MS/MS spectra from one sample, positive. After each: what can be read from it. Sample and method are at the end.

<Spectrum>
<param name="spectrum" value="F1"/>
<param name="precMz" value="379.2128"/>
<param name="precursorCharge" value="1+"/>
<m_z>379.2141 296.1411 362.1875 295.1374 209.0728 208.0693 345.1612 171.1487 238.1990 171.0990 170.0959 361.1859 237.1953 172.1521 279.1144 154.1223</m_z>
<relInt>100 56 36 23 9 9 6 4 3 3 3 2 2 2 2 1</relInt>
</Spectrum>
Candidate ion formulas, none certain: C19H31N4O2S+ 0.17. Mass differences fit NH3 to 362.1875. Fragments with one fitting formula: 171.1487 C9H19N2O+, 170.0959 C12H12N+. Retention time: 6.9 min.

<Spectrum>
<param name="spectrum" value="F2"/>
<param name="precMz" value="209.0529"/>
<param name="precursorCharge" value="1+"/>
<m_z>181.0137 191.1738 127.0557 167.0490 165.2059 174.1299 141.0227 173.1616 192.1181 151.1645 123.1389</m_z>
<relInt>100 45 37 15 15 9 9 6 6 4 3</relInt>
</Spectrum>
Best ion formula, uncertain: C12H12ClO+. What was isolated is the M+2 isotope of that ion. Retention time: 6.8 min.

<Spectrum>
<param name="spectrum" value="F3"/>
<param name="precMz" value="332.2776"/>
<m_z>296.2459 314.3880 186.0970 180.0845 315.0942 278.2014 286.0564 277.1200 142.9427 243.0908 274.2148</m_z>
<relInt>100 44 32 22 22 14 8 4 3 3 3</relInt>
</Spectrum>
Best ion formula, uncertain: C18H38NO4+. This ion alone may not settle the call. Some main peaks are unassigned, so the spectrum may be mixed. Retention time: 6.7 min.

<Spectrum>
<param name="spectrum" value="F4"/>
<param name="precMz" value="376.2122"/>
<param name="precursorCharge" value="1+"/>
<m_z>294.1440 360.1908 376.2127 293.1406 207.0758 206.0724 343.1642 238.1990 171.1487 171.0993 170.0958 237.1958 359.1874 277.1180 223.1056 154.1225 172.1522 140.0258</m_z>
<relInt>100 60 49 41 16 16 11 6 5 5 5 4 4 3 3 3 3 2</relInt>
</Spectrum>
Best ion formula, uncertain: C21H31ClN3O+. A better scan would help confirm this. Some main peaks are unassigned, so the spectrum may be mixed. Retention time: 6.8 min.

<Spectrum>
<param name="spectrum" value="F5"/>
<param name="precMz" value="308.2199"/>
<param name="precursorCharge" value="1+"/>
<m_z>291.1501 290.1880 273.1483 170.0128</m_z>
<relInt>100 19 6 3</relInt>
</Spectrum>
Ion formula C18H30NO3+; adduct and structure open. A better scan would help confirm this. Some main peaks are unassigned, so the spectrum may be mixed. Retention time: 6.7 min.

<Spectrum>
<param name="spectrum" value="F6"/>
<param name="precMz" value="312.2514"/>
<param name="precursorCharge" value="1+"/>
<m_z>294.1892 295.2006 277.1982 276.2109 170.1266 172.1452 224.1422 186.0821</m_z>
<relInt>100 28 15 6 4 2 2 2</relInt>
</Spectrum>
Ion formula C18H34NO3+; adduct and structure open. A better scan would help confirm this. Some main peaks are unassigned, so the spectrum may be mixed. Retention time: 6.5 min.

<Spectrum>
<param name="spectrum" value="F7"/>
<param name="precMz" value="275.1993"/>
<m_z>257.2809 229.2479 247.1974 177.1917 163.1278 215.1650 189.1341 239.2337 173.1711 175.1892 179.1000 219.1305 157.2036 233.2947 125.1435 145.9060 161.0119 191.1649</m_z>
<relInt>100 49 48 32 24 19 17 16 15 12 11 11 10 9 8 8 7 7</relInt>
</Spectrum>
Ion formula C18H27O2+; adduct and structure open. A better scan would help confirm this. Some main peaks are unassigned, so the spectrum may be mixed. Retention time: 7.0 min.

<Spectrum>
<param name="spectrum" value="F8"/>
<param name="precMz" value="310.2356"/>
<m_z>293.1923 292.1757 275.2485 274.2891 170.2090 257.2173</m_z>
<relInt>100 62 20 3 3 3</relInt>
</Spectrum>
Ion formula C18H32NO3+; adduct and structure open. A better scan would help confirm this. Some main peaks are unassigned, so the spectrum may be mixed. Retention time: 6.8 min.

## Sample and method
Organism or sample type: Mus musculus
Acquired on: LTQ Orbitrap Velos
Extract: MPLEx chloroform/methanol, lipid phase
Strain: C57BL/6J
Treatment: wild-type West Nile virus
Material: brain cortex
Method: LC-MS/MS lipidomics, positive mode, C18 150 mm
Time: 4 days
Dataset: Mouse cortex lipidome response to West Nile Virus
